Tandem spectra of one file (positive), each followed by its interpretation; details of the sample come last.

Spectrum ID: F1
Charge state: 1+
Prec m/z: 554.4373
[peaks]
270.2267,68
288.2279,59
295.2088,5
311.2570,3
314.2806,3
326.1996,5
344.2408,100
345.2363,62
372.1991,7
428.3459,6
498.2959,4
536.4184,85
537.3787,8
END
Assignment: Best ion formula, uncertain: C32H60NO6+. This scan alone may not settle the call. Elutes at 26.2 min.

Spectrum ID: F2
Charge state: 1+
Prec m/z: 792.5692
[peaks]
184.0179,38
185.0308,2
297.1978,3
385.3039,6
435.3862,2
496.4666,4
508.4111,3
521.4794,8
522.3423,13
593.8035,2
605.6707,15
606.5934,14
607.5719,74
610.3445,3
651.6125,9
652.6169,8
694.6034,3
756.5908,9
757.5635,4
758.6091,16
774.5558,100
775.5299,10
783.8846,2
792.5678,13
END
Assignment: Composition C42H83NO10P+; not identified further. Elutes at 26.2 min.

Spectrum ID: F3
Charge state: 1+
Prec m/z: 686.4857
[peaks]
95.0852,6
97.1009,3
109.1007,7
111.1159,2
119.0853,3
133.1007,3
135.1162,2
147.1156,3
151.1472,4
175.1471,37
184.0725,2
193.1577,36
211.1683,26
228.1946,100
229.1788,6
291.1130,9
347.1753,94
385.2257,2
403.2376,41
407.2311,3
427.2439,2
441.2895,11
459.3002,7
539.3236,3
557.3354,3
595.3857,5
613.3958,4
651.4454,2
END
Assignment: Tentative formulas, best first: C41H69NO5P+ (95% of fragment height). Low-mass fragments fit 109.1007 C8H13+, 95.0852 C7H11+. Elutes at 26.4 min.

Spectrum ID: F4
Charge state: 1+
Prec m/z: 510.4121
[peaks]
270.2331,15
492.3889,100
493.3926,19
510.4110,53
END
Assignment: Composition C30H56NO5+; not identified further. This scan alone may not settle the call. Some main peaks are unassigned, so the spectrum may be mixed. Elutes at 26.2 min.

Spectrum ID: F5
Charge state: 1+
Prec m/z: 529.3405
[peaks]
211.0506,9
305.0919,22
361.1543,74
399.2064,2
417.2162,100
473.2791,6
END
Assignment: Best ion formula, uncertain: C32H50O4P+. Elutes at 26.4 min.
Peak assignments: 211.0506 = C10H12O3P+; 305.0919 = C16H18O4P+; 361.1543 = C20H26O4P+; 417.2162 = C24H34O4P+; 473.2791 = C28H42O4P+ (loss of C4H8)

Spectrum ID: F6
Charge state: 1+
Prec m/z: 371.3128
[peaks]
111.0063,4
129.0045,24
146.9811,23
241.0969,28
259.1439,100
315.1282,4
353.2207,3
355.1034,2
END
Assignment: Composition C22H43O4+; not identified further. This scan alone may not settle the call. Some main peaks are unassigned, so the spectrum may be mixed. Elutes at 26.4 min.

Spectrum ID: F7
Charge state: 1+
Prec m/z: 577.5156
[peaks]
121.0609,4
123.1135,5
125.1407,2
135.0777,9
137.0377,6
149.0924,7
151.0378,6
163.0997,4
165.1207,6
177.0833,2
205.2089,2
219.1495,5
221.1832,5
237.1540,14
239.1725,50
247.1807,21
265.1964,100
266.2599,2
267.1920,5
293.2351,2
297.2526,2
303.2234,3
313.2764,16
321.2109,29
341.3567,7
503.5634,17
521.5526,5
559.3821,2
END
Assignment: Composition C37H69O4+; not identified further. This scan alone may not settle the call. Elutes at 26.5 min.

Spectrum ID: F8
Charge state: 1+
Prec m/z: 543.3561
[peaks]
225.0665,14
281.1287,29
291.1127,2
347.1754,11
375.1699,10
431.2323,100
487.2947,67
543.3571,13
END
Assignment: Likely formula C33H51O4P ([M+H]+, ion C33H52O4P+). Elutes at 26.3 min.
Peak assignments: 225.0665 = C11H14O3P+; 281.1287 = C15H22O3P+; 347.1754 = C20H28O3P+; 375.1699 = C21H28O4P+; 431.2323 = C25H36O4P+; 487.2947 = C29H44O4P+ (loss of C4H8); 543.3571 = C33H52O4P+ precursor

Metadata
Organism: Homo sapiens
Mass spectrometer: LTQ Orbitrap Velos
Preparation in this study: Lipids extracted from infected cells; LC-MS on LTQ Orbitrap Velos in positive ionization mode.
Sample: strain: 2B4; material: cells; time: 72 h post-infection; dose: MOI 5; treatment: icSARS-CoV infection; method: lipidomics, positive ionization, LTQ Orbitrap Velos
Study: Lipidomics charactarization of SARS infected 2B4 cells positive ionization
